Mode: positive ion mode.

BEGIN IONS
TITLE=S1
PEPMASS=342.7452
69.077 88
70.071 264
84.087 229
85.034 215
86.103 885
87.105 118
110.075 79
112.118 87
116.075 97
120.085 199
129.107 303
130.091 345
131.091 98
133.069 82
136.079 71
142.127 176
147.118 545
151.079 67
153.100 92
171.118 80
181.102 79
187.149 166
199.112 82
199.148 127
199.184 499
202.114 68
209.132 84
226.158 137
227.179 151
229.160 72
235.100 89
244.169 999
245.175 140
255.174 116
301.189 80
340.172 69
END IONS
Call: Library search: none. No formula scored well. Eluted at 3.3 min.

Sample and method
Organism or sample type: Mus musculus
Acquired on: impact
Study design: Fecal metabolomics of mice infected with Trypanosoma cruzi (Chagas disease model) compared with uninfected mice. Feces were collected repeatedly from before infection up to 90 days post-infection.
Latitude and longitude as deposited: 32.84 N, 117.26 W
Infection phase: post
Extract: 50% methanol
Health: Chagas disease (infected)
Treatment: Trypanosoma cruzi infection (CL+Luc)
Time: day 21 post-infection
Method: LC-MS C18 positive ESI, maXis Impact
Material: feces
Repository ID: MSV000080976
